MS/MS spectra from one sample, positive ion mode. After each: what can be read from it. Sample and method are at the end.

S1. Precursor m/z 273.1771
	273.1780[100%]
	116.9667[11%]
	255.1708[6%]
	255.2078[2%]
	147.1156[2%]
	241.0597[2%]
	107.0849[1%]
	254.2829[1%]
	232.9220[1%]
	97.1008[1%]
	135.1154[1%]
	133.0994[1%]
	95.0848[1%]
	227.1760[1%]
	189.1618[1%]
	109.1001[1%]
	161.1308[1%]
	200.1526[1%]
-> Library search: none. No confident formula. Elutes at 19.3 min.

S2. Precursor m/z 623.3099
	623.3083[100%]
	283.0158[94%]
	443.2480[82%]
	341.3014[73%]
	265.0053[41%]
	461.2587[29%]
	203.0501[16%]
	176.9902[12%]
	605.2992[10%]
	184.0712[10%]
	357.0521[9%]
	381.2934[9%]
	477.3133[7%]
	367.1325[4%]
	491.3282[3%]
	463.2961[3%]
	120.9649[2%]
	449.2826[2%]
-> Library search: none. No confident formula. Losses from the precursor: H2O to 605.2992, C6H10O5 to 461.2587, C6H12O6 to 443.2480. Elutes at 20.0 min.

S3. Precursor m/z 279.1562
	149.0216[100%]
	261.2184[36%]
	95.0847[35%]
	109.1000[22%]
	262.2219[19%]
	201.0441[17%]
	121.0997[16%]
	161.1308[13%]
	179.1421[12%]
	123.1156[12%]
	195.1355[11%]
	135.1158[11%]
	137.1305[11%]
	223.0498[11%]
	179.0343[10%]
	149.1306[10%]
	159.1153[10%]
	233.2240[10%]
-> Ion formula probably C14H24NaO4+. Confidence 0.57. Elutes at 18.5 min.
Peak formulas, by exact mass: 195.1355: C10H20NaO2+ (loss of C4H4O2); 179.1421: C12H19O+ (loss of C2H5NaO3); 149.0216: C6H6NaO3+ (loss of C8H18O); 135.1158: C10H15+ (loss of C4H9NaO4); 95.0847: C7H11+ (loss of C7H13NaO4)

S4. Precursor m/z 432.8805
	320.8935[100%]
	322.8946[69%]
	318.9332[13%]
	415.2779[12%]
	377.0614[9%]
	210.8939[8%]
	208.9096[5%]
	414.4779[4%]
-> Reads as inorganic or metal-containing ion. This scan alone may not settle the call. Confidence 0.78. Elutes at 20.7 min.

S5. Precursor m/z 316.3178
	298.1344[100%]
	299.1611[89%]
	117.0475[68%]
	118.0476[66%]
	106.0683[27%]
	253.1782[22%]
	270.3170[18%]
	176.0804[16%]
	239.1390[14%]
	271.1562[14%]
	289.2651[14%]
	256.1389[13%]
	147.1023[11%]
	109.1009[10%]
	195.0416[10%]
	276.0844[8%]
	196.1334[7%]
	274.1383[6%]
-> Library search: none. No confident formula. Small ions: 109.1009 C8H13+. Elutes at 20.8 min.

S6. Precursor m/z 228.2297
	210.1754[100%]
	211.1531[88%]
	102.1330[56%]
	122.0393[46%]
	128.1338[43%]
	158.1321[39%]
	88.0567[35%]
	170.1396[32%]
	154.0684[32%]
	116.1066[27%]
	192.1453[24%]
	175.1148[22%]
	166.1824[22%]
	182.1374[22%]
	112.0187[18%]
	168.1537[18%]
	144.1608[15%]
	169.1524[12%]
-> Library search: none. No confident formula. Elutes at 18.7 min.

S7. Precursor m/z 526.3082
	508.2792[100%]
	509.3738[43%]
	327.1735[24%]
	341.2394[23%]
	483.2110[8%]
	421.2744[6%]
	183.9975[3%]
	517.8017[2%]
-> Ion formula probably C33H40N3O3+. This scan alone may not settle the call. Some main peaks are unassigned, so the spectrum may be mixed. Elutes at 20.1 min.

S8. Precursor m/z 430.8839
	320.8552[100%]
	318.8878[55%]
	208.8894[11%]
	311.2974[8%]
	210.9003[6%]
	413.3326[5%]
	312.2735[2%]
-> Reads as inorganic or metal-containing ion. Confidence 0.80. Elutes at 20.4 min.

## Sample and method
Organism or sample type: Homo sapiens
Acquired on: LTQ Orbitrap Velos
Preparation in this study: MPLEx chloroform/methanol extraction of cell monolayers; lipid (organic) phase analysed by LC-MS/MS on an LTQ Orbitrap Velos, positive mode, C18 (HSST3) column.
Treatment: pandemic H1N1 influenza virus (Cal04)
Method: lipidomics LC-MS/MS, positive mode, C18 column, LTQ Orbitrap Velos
Strain: Calu-3
Material: cultured lung cells, lipid extract
Time: 36 h
Extract: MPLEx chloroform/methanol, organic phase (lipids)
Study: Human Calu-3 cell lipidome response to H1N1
